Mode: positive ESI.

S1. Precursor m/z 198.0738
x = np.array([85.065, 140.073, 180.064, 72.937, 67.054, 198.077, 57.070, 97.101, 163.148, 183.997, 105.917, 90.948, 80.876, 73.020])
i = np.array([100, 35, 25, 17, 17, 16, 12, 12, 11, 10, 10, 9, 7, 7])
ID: Best ion formula, uncertain: C7H13NNaO4+. Retention 6.5 min.
Peaks: 180.064: C7H11NNaO3+ (H2O lost); 85.065: C5H9O+; 67.054: C5H7+; 57.070: C4H9+

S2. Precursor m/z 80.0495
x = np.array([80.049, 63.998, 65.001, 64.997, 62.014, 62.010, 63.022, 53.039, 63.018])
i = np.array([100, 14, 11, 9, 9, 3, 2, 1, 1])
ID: Best ion formula, uncertain: C5H6N+. Retention 6.5 min.

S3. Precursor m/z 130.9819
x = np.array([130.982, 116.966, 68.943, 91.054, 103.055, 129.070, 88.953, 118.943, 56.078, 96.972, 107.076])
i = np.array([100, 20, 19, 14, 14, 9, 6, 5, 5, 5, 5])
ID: No confident formula. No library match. Retention 6.5 min.

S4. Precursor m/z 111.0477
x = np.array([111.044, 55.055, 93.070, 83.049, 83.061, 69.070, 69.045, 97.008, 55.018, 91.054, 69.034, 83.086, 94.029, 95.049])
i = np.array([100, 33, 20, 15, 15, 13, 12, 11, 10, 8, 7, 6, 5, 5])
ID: No confident formula. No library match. Retention 6.5 min.

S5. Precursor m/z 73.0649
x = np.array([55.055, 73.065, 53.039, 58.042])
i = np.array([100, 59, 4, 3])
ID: Ion C4H9O+, likely [M+H]+ of C4H8O; structure open. Class: Organooxygen compounds. Retention 6.5 min.
Peaks: 73.065: C4H9O+ precursor; 55.055: C4H7+ (H2O lost)
Ranked candidates for C4H8O [M+H]+: 0.47 Butanone, CCC(C)=O; 0.11 2-methylpropanal, CC(C)C=O; 0.42 not listed

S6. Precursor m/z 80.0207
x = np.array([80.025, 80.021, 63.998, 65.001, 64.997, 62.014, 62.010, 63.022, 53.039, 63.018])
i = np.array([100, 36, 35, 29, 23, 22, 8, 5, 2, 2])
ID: Precursor loses H2O to 62.010. No confident formula. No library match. Retention 6.5 min.

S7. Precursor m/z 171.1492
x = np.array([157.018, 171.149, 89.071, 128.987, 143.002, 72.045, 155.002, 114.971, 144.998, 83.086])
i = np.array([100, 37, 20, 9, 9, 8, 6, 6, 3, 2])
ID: Best ion formula, uncertain: C9H19N2O+. Some main peaks are unassigned, so the spectrum may be mixed. Retention 6.5 min.

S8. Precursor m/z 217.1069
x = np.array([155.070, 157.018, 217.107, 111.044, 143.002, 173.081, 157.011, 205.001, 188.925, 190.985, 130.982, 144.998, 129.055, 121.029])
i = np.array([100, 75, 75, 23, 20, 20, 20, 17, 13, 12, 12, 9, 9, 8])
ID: Composition C10H17O5+; not identified further. This scan alone may not settle the call. Retention 6.5 min.

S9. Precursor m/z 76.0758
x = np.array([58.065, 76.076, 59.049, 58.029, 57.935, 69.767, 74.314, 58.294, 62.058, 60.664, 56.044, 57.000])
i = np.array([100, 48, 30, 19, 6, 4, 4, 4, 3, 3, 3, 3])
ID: Ion C3H10NO+, likely [M+H]+ of C3H9NO; structure open. Retention 6.6 min.
Peaks: 76.076: C3H10NO+ precursor; 59.049: C3H7O+ (NH3 lost); 58.065: C3H8N+ (H2O lost)
Ranked candidates for C3H9NO [M+H]+: 0.34 Alaninol, CC(N)CO; 0.06 3-Amino-1-propanol, NCCCO; 0.04 1-Amino-2-propanol, CC(O)CN; 0.56 not listed

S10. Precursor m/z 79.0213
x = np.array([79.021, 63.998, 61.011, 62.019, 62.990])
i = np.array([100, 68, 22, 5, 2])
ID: Best structure, with high confidence: Dimethyl sulfoxide, C[S+](C)[O-] (C2H6OS, [M+H]+). Retention 6.6 min.
Peaks: 79.021: C2H7OS+ precursor; 61.011: C2H5S+ (H2O lost)
Ranked candidates for C2H6OS [M+H]+: 0.90 Dimethyl sulfoxide, C[S+](C)[O-]; 0.10 not listed

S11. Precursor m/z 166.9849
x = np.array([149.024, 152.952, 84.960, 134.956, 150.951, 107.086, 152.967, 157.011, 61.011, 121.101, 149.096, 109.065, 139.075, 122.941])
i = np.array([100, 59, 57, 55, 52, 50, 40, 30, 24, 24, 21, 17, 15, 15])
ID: No confident formula. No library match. Retention 6.6 min.

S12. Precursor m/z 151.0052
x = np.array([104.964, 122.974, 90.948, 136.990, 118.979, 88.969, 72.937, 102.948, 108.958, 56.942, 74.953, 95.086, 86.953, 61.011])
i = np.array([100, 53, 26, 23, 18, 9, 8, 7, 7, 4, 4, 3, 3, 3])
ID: Likely inorganic or metal-containing ion. Retention 6.6 min.

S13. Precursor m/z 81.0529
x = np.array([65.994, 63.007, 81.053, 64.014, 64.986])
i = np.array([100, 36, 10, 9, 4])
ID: Best ion formula, uncertain: C5H6N+. The selected precursor is its M+1 isotope peak. Retention 6.6 min.

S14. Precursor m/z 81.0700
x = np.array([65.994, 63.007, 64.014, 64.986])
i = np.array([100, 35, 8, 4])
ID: Composition C6H9+; not identified further. This scan alone may not settle the call. Retention 6.6 min.

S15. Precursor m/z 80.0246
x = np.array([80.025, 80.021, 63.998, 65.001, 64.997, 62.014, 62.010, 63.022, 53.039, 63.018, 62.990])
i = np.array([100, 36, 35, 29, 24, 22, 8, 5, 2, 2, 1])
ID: Composition C2H7OS+; not identified further. The selected precursor is its M+1 isotope peak. Retention 6.7 min.

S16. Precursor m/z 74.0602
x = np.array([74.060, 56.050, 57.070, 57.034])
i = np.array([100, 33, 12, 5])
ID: Ion C3H8NO+, likely [M+H]+ of C3H7NO; structure open. This scan alone may not settle the call. Retention 6.7 min.
Peaks: 74.060: C3H8NO+ precursor; 57.034: C3H5O+ (NH3 lost); 56.050: C3H6N+ (H2O lost)
Ranked candidates for C3H7NO [M+H]+: 0.46 Aminoacetone, CC(=O)CN; 0.54 not listed

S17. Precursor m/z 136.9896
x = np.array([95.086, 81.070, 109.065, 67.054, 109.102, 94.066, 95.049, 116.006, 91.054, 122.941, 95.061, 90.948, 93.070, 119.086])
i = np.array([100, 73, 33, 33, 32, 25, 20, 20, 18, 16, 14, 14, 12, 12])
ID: Probably not a sample metabolite as such: iron adduct ion, FeC2H9O3+. This scan alone may not settle the call. Retention 6.7 min.

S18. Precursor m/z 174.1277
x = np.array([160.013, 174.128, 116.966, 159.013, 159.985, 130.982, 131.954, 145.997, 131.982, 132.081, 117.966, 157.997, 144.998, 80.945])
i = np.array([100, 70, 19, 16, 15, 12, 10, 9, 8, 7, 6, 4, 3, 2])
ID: Best ion formula, uncertain: C12H16N+. Another ion of the same compound would help confirm this. Some main peaks are unassigned, so the spectrum may be mixed. Retention 6.7 min.

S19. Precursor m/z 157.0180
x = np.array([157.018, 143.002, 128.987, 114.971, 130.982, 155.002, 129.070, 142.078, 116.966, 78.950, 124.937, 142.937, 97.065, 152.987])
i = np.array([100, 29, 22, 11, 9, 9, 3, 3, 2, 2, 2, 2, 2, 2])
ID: Precursor loses C2H4 to 128.987, C3H6 to 114.971. No confident formula. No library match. Retention 6.7 min.

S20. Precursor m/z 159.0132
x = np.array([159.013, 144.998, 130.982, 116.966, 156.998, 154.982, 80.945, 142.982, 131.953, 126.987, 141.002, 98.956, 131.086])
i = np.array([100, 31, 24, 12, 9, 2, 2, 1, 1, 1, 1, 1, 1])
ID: Likely inorganic or metal-containing ion. This scan alone may not settle the call. Retention 6.7 min.

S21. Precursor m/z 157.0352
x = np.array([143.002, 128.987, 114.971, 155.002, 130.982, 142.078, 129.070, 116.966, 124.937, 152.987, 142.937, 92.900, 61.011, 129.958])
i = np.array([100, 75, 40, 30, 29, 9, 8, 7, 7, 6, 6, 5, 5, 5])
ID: Best ion formula, uncertain: C4H13O2S2+. Another ion of the same compound would help confirm this. Retention 6.7 min.

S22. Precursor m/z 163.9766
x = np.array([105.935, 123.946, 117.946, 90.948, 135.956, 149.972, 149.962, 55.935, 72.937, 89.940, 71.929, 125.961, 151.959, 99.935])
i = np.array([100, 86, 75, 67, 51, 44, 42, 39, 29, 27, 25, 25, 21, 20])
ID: Likely inorganic or metal-containing ion. Retention 6.7 min.

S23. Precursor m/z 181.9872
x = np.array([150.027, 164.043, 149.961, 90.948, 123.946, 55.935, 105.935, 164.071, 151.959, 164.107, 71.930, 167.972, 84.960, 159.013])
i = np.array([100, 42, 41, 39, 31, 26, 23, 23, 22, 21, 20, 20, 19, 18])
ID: Likely inorganic or metal-containing ion. Retention 6.8 min.

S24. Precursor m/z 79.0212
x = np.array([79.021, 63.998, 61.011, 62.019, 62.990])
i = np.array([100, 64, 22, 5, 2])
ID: Best structure, with high confidence: Dimethyl sulfoxide, C[S+](C)[O-] (C2H6OS, [M+H]+). Retention 6.8 min.
Peaks: 79.021: C2H7OS+ precursor; 61.011: C2H5S+ (H2O lost)
Ranked candidates for C2H6OS [M+H]+: 0.90 Dimethyl sulfoxide, C[S+](C)[O-]; 0.10 not listed

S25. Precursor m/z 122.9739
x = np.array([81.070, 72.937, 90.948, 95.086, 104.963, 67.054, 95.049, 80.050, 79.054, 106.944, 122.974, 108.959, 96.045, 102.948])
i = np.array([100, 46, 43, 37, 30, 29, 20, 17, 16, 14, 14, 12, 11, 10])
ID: Precursor loses H2O to 104.963, CH4O to 90.948. No confident formula. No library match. Retention 6.8 min.

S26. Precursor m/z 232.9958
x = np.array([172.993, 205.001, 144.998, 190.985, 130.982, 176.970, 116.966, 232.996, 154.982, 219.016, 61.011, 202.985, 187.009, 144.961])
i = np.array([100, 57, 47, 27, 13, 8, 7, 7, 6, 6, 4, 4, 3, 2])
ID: Precursor loses CO to 205.001, C2H2O to 190.985. No confident formula. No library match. Retention 6.8 min.

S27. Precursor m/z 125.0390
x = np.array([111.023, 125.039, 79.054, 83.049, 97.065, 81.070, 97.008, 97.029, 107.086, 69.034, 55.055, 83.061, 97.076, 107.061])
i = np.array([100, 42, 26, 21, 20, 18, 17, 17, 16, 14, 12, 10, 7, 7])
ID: Precursor loses C2H4 to 97.008. No confident formula. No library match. Retention 6.8 min.

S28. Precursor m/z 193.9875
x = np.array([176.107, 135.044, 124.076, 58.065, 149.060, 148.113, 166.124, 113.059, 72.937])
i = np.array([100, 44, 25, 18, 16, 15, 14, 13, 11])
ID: No confident formula. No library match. Retention 6.8 min.

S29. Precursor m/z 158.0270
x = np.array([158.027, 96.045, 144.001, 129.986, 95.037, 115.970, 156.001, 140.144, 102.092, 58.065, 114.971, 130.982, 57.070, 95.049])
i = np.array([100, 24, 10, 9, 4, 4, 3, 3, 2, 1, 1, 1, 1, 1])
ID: By mass alone: 96.045 C5H6NO+. No confident formula. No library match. Retention 6.8 min.

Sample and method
Instrument: Q Exactive HF
Preparation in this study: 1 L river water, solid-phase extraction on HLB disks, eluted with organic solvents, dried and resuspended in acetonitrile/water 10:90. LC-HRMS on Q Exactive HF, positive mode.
Sample: method: LC-HRMS Q Exactive HF, positive mode; extract: solid-phase extraction (HLB disk), acetonitrile/water 10:90; setting: river, Luxembourg monitoring; material: river surface water
Project: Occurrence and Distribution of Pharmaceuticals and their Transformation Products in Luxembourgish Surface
